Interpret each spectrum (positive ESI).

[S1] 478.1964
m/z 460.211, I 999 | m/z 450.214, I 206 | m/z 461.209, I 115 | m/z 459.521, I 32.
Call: Ion formula C26H28N3O6+; adduct and structure open. This scan alone may not settle the call. Much of the strong signal is not assigned to this ion. Elutes at 176 s.

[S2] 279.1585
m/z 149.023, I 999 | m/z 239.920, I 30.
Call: C16H23O4+; most likely C16H22O4 as [M+H]+. No structure assigned. Likely class: Benzene and substituted derivatives. Elutes at 180 s.
Assigned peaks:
  149.023 C8H5O3+
Candidates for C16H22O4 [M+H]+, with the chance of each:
  Dibutyl phthalate, CCCCOC(=O)c1ccccc1C(=O)OCCCC: 0.32
  Octyl hydrogen phthalate, CCCCCCCCOC(=O)c1ccccc1C(=O)O: 0.04
  Diisobutyl phthalate, CC(C)COC(=O)c1ccccc1C(=O)OCC(C)C: 0.04
  other: 0.60

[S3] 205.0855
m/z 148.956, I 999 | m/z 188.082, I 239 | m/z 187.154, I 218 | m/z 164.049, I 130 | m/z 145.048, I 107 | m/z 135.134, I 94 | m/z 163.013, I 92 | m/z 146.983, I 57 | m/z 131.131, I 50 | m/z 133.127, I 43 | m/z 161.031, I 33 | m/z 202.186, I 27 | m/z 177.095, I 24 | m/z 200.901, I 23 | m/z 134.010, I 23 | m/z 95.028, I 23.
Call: Tentative composition C12H13O3+. This scan alone may not settle the call. Much of the strong signal is not assigned to this ion. Elutes at 183 s.

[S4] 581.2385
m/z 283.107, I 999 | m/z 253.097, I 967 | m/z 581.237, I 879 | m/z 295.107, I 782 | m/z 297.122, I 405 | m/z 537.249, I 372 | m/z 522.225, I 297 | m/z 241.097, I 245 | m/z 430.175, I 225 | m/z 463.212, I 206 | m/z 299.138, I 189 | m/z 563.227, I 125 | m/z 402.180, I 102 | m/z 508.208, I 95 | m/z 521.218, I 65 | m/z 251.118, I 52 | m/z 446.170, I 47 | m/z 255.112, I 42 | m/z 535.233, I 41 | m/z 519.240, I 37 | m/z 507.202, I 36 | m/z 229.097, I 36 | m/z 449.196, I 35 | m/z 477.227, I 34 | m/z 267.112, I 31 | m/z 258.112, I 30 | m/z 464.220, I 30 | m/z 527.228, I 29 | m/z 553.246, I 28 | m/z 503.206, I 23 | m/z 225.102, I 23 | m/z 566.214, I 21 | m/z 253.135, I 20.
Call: C33H33N4O6+; most likely C33H32N4O6 as [M+H]+. No structure assigned. Likely class: Tetrapyrroles and derivatives. Elutes at 183 s.
Assigned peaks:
  241.097 C14H13N2O2+
  251.118 C16H15N2O+
  253.097 C15H13N2O2+
  255.112 C15H15N2O2+
  283.107 C16H15N2O3+
  295.107 C17H15N2O3+
  297.122 C17H17N2O3+
  299.138 C17H19N2O3+
  402.180 C24H24N3O3+
  430.175 C25H24N3O4+
  446.170 C25H24N3O5+
  521.218 C31H29N4O4+ loss of C2H4O2
  535.233 C32H31N4O4+ loss of CH2O2
  537.249 C32H33N4O4+ loss of CO2
  563.227 C33H31N4O5+ loss of H2O
  581.237 C33H33N4O6+ (precursor)
Candidates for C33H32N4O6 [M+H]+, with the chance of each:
  C#CC1=C(C)C(=O)NC1=Cc1[nH]c(C=C2N=C(C=C3NC(=O)C(C=C)=C3C)C(C)=C2CCC(=O)O)c(CCC(=O)O)c1C (in silico): 0.07
  C=CC1=C(C)C(=Cc2[nH]c(C=C3NC(=O)C(C=CC(=O)O)=C3C)c(C)c2C=C)N=C1C=C1NC(=O)C(CCC(=O)O)=C1C (in silico): 0.03
  other: 0.90

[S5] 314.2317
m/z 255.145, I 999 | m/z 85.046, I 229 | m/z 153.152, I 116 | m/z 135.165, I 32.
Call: Tentative composition C17H32NO4+. Elutes at 185 s.

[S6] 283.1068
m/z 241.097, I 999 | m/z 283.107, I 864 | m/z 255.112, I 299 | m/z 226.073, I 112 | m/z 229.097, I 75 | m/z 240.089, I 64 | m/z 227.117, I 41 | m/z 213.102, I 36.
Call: Tentative composition C16H15N2O3+. This scan alone may not settle the call. Elutes at 185 s.
Assigned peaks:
  226.073 C13H10N2O2+•
  227.117 C14H15N2O+ loss of C2O2
  229.097 C13H13N2O2+ loss of C3H2O
  241.097 C14H13N2O2+ loss of C2H2O
  255.112 C15H15N2O2+ loss of CO
  283.107 C16H15N2O3+ (precursor)

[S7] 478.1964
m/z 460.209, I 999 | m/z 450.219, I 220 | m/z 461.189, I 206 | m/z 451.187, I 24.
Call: Ion formula C26H28N3O6+; adduct and structure open. This scan alone may not settle the call. Much of the strong signal is not assigned to this ion. Elutes at 188 s.

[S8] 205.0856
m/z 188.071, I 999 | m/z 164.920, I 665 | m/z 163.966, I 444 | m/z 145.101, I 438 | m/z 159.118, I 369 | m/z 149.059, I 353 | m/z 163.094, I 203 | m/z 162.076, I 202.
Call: Tentative composition C12H13O3+. This scan alone may not settle the call. Elutes at 190 s.

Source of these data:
Sample origin: Homo sapiens
Acquired on: LTQ Velos ETD
Study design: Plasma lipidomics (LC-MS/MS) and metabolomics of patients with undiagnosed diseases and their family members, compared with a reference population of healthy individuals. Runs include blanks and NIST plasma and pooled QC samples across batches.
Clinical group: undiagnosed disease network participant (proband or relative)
Material: blood plasma
Method: LC-MS/MS lipidomics, positive mode
Study: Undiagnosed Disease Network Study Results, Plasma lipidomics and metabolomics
